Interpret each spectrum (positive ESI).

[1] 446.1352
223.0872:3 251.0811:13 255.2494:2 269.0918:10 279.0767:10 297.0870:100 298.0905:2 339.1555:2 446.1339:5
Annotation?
Formula: undetermined. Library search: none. RT 2.0 min.

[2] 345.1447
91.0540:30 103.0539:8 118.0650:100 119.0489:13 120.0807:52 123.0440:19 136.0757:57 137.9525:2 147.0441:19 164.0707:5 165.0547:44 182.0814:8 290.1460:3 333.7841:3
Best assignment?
C18H21N2O5+; most likely C18H20N2O5 as [M+H]+. No structure assigned. Class: Carboxylic acids and derivatives. RT 2.0 min.
Possible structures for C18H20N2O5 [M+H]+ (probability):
- NC(Cc1ccc(O)cc1)C(=O)OC(c1ccccc1)C(N)C(=O)O (13%)
- none of these (87%)
Assigned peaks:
- m/z 91.0540 C7H7+
- m/z 103.0539 C8H7+
- m/z 118.0650 C8H8N+
- m/z 119.0489 C8H7O+
- m/z 120.0807 C8H10N+
- m/z 123.0440 C7H7O2+
- m/z 136.0757 C8H10NO+
- m/z 147.0441 C9H7O2+
- m/z 164.0707 C9H10NO2+
- m/z 165.0547 C9H9O3+
- m/z 182.0814 C9H12NO3+

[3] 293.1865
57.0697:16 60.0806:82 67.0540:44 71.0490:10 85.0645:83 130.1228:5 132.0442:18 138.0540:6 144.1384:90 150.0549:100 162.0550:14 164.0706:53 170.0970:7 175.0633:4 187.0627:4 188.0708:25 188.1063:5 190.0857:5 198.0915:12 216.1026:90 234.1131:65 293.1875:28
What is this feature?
C16H25N2O3+; most likely C16H24N2O3 as [M+H]+. No structure assigned. RT 2.2 min.
Assigned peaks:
- m/z 57.0697 C4H9+
- m/z 60.0806 C3H10N+
- m/z 67.0540 C5H7+
- m/z 71.0490 C4H7O+
- m/z 85.0645 C5H9O+
- m/z 130.1228 C7H16NO+
- m/z 132.0442 C8H6NO+
- m/z 138.0540 C7H8NO2+
- m/z 144.1384 C8H18NO+
- m/z 150.0549 C8H8NO2+
- m/z 162.0550 C9H8NO2+
- m/z 164.0706 C9H10NO2+
- m/z 188.1063 C12H14NO+
- m/z 190.0857 C11H12NO2+
- m/z 198.0915 C13H12NO+ (C3H13NO2 lost)
- m/z 216.1026 C13H14NO2+ (C3H11NO lost)
- m/z 234.1131 C13H16NO3+ (C3H9N lost)
- m/z 293.1875 precursor

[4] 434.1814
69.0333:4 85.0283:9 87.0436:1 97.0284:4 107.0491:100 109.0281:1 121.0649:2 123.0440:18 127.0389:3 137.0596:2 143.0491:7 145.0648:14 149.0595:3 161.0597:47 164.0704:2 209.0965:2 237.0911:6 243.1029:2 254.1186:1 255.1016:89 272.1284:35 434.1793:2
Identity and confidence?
[M+H]+ of C22H27NO8; a weak lead is OCC1OC(Oc2ccc(CC3NCCc4cc(O)c(O)cc43)cc2)C(O)C(O)C1O or something close to it. RT 2.2 min.
Possible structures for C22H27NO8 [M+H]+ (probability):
- OCC1OC(Oc2ccc(CC3NCCc4cc(O)c(O)cc43)cc2)C(O)C(O)C1O (33%)
- none of these (67%)
Assigned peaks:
- m/z 85.0283 C4H5O2+
- m/z 107.0491 C7H7O+
- m/z 123.0440 C7H7O2+
- m/z 143.0491 C10H7O+
- m/z 145.0648 C10H9O+
- m/z 161.0597 C10H9O2+
- m/z 237.0911 C16H13O2+
- m/z 255.1016 C16H15O3+
- m/z 272.1284 C16H18NO3+
- m/z 434.1793 precursor

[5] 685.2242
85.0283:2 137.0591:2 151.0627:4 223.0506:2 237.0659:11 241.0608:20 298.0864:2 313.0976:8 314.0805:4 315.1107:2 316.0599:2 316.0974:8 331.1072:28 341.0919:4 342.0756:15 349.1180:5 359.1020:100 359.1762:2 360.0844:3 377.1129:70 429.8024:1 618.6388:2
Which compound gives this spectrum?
Ranked ion formulas (unconfirmed): C33H37N2O14+, score 0.22. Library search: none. RT 2.3 min.

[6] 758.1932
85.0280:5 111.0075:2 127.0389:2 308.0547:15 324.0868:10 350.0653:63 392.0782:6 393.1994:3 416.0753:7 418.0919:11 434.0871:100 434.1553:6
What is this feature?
Tentative composition C35H36NO18+. RT 2.3 min.
Assigned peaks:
- m/z 85.0280 C4H5O2+
- m/z 308.0547 C17H10NO5+
- m/z 324.0868 C18H14NO5+
- m/z 350.0653 C19H12NO6+
- m/z 416.0753 C23H14NO7+
- m/z 418.0919 C23H16NO7+
- m/z 434.0871 C23H16NO8+

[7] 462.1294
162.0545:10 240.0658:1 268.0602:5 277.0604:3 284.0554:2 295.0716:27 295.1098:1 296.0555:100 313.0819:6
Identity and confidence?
Ranked ion formulas (unconfirmed): C24H20N3O7+, score 0.69. The first would be C24H19N3O7 as [M+H]+. Under C24H20N3O7+: main product ions: 313.0819 C16H13N2O5+, 296.0555 C16H10NO5+, 295.0716 C16H11N2O4+, 268.0602 C15H10NO4+, 162.0545 C9H8NO2+. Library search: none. RT 2.4 min.

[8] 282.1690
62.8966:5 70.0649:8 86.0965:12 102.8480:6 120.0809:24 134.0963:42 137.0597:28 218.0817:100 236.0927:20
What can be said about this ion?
Small ions: 137.0597 C8H9O2+, 134.0963 C9H12N+, 120.0809 C8H10N+, 86.0965 C5H12N+, 70.0649 C4H8N+. Formula: undetermined. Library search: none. RT 2.4 min.

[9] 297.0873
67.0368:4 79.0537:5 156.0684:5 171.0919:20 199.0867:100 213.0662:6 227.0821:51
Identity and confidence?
Tentative composition C16H13N2O4+. RT 2.6 min.
Possible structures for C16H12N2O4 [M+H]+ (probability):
- CC1=NC(=Cc2ccc(C=C3N=C(C)OC3=O)cc2)C(=O)O1 (27%)
- (2,3-dimethyl-5,10-dioxobenzo[g]quinoxalin-7-yl) acetate, CC(=O)Oc1ccc2c(c1)C(=O)c1nc(C)c(C)nc1C2=O (10%)
- none of these (63%)
Assigned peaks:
- m/z 79.0537 C6H7+
- m/z 199.0867 C12H11N2O+ (C4H2O3 lost)
- m/z 213.0662 C12H9N2O2+ (C4H4O2 lost)
- m/z 227.0821 C13H11N2O2+ (C3H2O2 lost)

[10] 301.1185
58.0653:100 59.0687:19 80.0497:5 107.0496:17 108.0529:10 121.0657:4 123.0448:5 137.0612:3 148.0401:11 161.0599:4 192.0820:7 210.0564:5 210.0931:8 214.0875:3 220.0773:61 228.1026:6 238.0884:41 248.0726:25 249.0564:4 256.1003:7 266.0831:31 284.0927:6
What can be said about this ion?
Tentative composition C16H17N2O4+. RT 2.7 min.

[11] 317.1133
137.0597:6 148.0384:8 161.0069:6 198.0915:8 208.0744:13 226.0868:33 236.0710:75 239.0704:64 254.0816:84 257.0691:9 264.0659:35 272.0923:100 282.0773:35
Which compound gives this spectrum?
Tentative composition C16H17N2O5+. RT 2.7 min.
Assigned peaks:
- m/z 137.0597 C8H9O2+
- m/z 148.0384 C8H6NO2+
- m/z 198.0915 C13H12NO+
- m/z 226.0868 C14H12NO2+ (C2H5NO3 lost)
- m/z 236.0710 C15H10NO2+ (CH7NO3 lost)
- m/z 239.0704 C15H11O3+ (CH6N2O2 lost)
- m/z 254.0816 C15H12NO3+ (CH5NO2 lost)
- m/z 264.0659 C16H10NO3+ (2 H2O + NH3 lost)
- m/z 272.0923 C15H14NO4+ (CH3NO lost)

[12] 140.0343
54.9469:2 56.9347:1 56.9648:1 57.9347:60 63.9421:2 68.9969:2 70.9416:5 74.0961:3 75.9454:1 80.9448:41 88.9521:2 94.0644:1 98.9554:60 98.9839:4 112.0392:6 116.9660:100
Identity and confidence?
Tentative composition C6H6NO3+. Some main peaks are unassigned, so the spectrum may be mixed. RT 2.8 min.

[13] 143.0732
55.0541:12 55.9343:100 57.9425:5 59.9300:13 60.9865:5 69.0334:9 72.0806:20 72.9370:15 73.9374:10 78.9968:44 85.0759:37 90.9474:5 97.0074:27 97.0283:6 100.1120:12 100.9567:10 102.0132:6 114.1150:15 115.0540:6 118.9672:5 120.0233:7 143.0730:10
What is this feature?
Small ions: 115.0540 C9H7+. Formula: undetermined. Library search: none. RT 2.8 min.

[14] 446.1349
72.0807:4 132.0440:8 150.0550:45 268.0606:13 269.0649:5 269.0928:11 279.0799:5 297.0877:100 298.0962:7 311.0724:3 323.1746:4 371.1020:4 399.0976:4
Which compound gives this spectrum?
Ranked ion formulas (unconfirmed): C24H20N3O6+, score 0.70. The first would be C24H19N3O6 as [M+H]+. Under C24H20N3O6+: main product ions: 399.0976 C23H15N2O5+, 371.1020 C22H15N2O4+, 298.0962 C19H12N3O+, 297.0877 C16H13N2O4+, 279.0799 C21H11O+, 269.0928 C15H13N2O3+, 268.0606 C15H10NO4+, 150.0550 C8H8NO2+, 132.0440 C8H6NO+. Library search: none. RT 2.9 min.

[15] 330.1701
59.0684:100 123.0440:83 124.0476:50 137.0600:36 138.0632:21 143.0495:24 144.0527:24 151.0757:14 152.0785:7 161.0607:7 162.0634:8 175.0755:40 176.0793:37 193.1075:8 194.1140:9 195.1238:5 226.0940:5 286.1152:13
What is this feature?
C19H24NO4+; most likely C19H24NO4 as [M]+. No structure assigned. Some main peaks are unassigned, so the spectrum may be mixed. RT 2.9 min.

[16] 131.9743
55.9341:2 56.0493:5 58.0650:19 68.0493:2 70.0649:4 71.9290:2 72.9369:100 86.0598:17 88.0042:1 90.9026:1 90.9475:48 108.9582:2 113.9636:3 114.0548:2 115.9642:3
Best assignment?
Likely inorganic or metal-containing ion. RT 3.1 min.

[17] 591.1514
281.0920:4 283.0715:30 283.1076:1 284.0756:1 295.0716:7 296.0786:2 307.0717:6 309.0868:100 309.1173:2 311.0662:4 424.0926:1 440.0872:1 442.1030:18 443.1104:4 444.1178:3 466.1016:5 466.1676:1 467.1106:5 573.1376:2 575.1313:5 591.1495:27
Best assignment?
Tentative composition C32H23N4O8+. RT 3.1 min.
Possible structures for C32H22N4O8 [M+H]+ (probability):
- Oc1cc2cc(-c3c(O)c(O)cc4cc(-c5c(-c6c(O)c(O)cc7cc[nH]c67)[nH]c6cc(O)c(O)cc56)[nH]c34)[nH]c2cc1O (6%)
- Oc1cc2[nH]c(-c3c(O)c(O)cc4cc[nH]c34)c(-c3c(-c4c(O)c(O)cc5cc[nH]c45)[nH]c4cc(O)c(O)cc34)c2cc1O (5%)
- none of these (89%)
Assigned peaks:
- m/z 283.0715 C15H11N2O4+
- m/z 295.0716 C16H11N2O4+
- m/z 307.0717 C17H11N2O4+
- m/z 309.0868 C17H13N2O4+
- m/z 311.0662 C16H11N2O5+
- m/z 442.1030 C24H16N3O6+
- m/z 466.1016 C26H16N3O6+
- m/z 591.1495 precursor

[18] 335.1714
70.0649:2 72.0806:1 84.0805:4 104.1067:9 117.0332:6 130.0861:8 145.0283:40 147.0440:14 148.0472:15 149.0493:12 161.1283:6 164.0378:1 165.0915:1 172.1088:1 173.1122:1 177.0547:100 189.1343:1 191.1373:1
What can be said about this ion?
Ranked ion formulas (unconfirmed): C16H23N4O4+, score 0.81. The first would be C16H22N4O4 as [M+H]+. Under C16H23N4O4+: fragment formulas: 177.0547 C10H9O3+, 161.1283 C7H17N2O2+, 147.0440 C9H7O2+, 145.0283 C9H5O2+, 130.0861 C6H12NO2+, 117.0332 C8H5O+, 104.1067 C5H14NO+, 84.0805 C5H10N+. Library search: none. RT 3.1 min.

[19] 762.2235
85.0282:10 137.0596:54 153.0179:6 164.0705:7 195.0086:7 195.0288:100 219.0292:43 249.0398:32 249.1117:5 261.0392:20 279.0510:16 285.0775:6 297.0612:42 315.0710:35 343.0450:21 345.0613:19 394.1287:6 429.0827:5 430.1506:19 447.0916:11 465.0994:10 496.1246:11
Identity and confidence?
Tentative composition C35H40NO18+. RT 3.1 min.
Assigned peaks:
- m/z 85.0282 C4H5O2+
- m/z 137.0596 C8H9O2+
- m/z 153.0179 C7H5O4+
- m/z 164.0705 C9H10NO2+
- m/z 195.0288 C9H7O5+
- m/z 219.0292 C11H7O5+
- m/z 249.0398 C12H9O6+
- m/z 249.1117 C14H17O4+
- m/z 261.0392 C13H9O6+
- m/z 297.0612 C13H13O8+
- m/z 315.0710 C13H15O9+
- m/z 343.0450 C17H11O8+
- m/z 345.0613 C17H13O8+
- m/z 394.1287 C22H20NO6+
- m/z 429.0827 C21H17O10+
- m/z 430.1506 C22H24NO8+
- m/z 447.0916 C21H19O11+
- m/z 496.1246 C25H22NO10+

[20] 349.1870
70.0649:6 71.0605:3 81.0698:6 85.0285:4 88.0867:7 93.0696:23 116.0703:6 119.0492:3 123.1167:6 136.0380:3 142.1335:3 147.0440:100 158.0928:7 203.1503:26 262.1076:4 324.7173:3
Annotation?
Ranked ion formulas (unconfirmed): C17H25N4O4+, score 0.78. The first would be C17H24N4O4 as [M+H]+. Under C17H25N4O4+: fragments: 203.1503 C8H19N4O2+, 158.0928 C6H12N3O2+, 147.0440 C9H7O2+, 123.1167 C9H15+, 116.0703 C5H10NO2+, 93.0696 C7H9+, 88.0867 C3H10N3+, 81.0698 C6H9+, 70.0649 C4H8N+. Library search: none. RT 3.1 min.

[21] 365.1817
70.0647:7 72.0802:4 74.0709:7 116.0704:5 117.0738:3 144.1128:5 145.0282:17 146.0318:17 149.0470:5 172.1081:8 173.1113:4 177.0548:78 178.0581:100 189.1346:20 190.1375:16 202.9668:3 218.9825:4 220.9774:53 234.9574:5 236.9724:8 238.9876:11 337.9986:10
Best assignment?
Small ions: 172.1081 C7H14N3O2+, 74.0709 C2H8N3+, 70.0647 C4H8N+. Formula: undetermined. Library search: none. RT 3.2 min.

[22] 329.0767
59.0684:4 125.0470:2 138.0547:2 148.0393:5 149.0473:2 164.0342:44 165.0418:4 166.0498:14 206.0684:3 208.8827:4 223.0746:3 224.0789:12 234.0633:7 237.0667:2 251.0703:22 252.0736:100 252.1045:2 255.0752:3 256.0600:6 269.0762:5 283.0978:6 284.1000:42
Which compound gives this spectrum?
Tentative composition C16H13N2O6+. This ion alone may not settle the call. RT 3.2 min.

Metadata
Sample origin: Piper
MS platform: Orbitrap ID-X
Preparation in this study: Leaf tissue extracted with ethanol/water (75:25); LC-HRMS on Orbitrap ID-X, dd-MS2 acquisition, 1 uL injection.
This injection: material: leaf; method: LC-HRMS Orbitrap ID-X, dd-MS2, 1 uL injection; extract: ethanol/water 75:25
Data set: Piper Plants LC-HRMS Screening
